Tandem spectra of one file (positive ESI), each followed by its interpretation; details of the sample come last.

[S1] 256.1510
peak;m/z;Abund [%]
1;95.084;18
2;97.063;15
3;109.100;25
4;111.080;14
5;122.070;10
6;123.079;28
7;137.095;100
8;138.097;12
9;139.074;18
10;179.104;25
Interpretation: No confident match or formula. Observed at 11.2 min.

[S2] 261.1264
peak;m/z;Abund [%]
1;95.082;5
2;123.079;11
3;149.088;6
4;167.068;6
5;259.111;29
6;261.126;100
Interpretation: Ion formula C19H17O+; adduct and structure open. This scan alone may not settle the call. Observed at 9.7 min.

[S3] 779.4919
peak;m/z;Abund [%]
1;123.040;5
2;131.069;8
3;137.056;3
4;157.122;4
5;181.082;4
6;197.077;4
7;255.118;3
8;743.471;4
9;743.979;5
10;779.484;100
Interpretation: Precursor loses 2 H2O to 743.471. Observed at 8.9 min.

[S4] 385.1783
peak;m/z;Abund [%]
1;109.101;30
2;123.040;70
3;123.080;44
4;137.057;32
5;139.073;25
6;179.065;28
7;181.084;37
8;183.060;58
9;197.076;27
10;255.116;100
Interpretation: Low-mass fragments fit 109.101 C8H13+. Observed at 10.5 min.

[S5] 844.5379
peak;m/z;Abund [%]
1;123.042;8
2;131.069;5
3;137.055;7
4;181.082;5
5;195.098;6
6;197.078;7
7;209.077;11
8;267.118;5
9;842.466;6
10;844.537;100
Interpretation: Unassigned. Observed at 9.5 min.

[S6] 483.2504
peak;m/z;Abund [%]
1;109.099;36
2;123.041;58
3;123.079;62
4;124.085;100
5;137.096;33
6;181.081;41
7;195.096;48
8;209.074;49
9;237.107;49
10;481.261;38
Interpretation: Low-mass fragments fit 137.096 C9H13O+. Observed at 10.7 min.

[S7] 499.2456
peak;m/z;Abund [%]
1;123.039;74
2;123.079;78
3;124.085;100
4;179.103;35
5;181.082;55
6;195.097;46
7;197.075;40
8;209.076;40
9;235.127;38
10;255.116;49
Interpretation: Unknown. Observed at 10.9 min.

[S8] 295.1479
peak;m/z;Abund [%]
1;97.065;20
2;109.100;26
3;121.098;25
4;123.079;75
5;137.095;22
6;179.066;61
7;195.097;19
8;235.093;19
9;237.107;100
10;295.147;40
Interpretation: Low-mass fragments fit 97.065 C6H9O+. Observed at 10.6 min.

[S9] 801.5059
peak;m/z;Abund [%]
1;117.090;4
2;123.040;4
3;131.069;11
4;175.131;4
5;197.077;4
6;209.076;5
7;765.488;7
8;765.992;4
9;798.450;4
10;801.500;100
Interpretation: No confident match or formula. Observed at 8.9 min.

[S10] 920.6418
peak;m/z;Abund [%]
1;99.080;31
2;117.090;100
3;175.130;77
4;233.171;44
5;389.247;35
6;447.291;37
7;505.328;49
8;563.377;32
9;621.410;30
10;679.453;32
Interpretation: Low-mass fragments fit 99.080 C6H11O+. Observed at 10.7 min.

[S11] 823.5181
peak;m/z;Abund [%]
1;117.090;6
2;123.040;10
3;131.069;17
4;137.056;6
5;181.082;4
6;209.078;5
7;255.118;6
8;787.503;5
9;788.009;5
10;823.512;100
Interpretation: Not annotated. Observed at 8.9 min.

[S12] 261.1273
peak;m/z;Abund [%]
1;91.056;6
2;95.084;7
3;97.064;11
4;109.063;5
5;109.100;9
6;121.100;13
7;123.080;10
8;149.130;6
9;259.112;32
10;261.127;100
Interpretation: Ion formula C19H17O+; adduct and structure open. This scan alone may not settle the call. Observed at 10.8 min.

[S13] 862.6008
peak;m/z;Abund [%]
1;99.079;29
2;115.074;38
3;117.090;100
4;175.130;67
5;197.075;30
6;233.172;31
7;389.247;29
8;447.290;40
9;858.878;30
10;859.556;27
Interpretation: Unassigned. Observed at 10.4 min.

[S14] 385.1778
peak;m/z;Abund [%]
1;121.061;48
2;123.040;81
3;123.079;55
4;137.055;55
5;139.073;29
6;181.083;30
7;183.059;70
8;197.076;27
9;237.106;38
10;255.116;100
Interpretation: Unassigned. Observed at 10.0 min.

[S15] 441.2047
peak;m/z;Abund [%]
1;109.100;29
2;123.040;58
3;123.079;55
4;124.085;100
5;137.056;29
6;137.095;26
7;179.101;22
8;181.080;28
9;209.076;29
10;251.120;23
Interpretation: Unknown. Observed at 11.1 min.

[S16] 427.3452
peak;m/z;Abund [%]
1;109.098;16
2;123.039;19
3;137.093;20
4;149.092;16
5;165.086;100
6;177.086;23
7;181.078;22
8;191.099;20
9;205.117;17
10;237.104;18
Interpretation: Low-mass fragments fit 149.092 C5H13N2O3+. Observed at 8.6 min.

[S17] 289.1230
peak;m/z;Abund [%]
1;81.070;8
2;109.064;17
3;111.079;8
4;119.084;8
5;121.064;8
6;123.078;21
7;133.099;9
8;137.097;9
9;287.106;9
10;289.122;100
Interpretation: Low-mass fragments fit 81.070 C6H9+. Observed at 10.3 min.

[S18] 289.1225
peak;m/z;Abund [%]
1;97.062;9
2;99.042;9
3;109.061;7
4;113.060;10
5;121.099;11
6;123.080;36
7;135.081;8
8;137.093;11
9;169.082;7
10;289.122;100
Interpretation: Low-mass fragments fit 135.081 C9H11O+, 123.080 C8H11O+, 113.060 C6H9O2+. Observed at 10.9 min.

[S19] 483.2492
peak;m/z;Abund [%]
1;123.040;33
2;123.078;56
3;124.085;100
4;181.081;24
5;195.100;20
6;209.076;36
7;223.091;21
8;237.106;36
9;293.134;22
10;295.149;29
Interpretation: Unknown. Observed at 10.8 min.

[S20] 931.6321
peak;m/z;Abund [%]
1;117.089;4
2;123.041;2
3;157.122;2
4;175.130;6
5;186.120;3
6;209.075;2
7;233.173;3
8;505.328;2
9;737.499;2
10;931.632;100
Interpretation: Unassigned. Observed at 10.7 min.

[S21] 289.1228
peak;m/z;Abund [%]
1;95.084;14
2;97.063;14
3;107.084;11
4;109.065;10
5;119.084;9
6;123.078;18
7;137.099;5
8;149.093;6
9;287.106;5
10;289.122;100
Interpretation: Low-mass fragments fit 109.065 C7H9O+. Observed at 10.2 min.

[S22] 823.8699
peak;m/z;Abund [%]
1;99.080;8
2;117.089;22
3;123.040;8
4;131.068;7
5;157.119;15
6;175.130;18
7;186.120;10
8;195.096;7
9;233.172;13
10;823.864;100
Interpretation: Low-mass fragments fit 99.080 C6H11O+. Observed at 10.8 min.

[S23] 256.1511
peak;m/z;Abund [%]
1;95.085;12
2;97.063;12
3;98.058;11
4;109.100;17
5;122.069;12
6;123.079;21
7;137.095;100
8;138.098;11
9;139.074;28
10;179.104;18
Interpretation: Not annotated. Observed at 10.7 min.

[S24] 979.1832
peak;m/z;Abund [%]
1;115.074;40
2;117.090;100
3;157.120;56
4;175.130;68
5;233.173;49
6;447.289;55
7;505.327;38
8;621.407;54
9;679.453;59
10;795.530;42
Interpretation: Not annotated. Observed at 11.2 min.

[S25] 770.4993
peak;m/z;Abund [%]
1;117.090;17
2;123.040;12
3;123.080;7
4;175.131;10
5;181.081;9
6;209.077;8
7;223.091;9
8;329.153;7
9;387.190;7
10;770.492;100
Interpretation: Not annotated. Observed at 10.4 min.

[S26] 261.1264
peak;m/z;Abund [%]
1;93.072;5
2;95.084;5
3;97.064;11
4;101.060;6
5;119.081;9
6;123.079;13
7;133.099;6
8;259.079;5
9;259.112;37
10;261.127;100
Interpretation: Tentative composition C19H17O+. This scan alone may not settle the call. Observed at 10.2 min.

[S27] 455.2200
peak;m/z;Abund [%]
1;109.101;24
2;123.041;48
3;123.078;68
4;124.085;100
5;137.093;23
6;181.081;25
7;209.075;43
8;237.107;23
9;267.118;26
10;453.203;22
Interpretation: Low-mass fragments fit 109.101 C8H13+. Observed at 11.2 min.

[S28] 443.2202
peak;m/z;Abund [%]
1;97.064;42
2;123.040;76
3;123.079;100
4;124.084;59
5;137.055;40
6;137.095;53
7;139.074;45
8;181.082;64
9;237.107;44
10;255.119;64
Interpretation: Low-mass fragments fit 97.064 C6H9O+. Observed at 10.8 min.

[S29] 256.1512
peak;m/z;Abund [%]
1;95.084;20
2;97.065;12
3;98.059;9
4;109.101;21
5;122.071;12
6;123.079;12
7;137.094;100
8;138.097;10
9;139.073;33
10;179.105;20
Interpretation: Low-mass fragments fit 122.071 C6H8N3+. Observed at 11.1 min.

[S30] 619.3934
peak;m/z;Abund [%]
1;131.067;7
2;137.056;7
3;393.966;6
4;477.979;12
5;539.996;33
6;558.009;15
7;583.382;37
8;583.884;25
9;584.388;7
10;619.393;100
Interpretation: No confident match or formula. Observed at 8.6 min.

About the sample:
Sample origin: Homo sapiens
Acquired on: maXis
Preparation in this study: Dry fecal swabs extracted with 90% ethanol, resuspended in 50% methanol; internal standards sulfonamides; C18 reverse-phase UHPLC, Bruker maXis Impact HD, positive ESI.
Method: C18 RP-UHPLC, positive ESI, Bruker maXis Impact HD
Material: feces (swab extract)
Extract: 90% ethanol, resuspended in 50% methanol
Project: feeding study
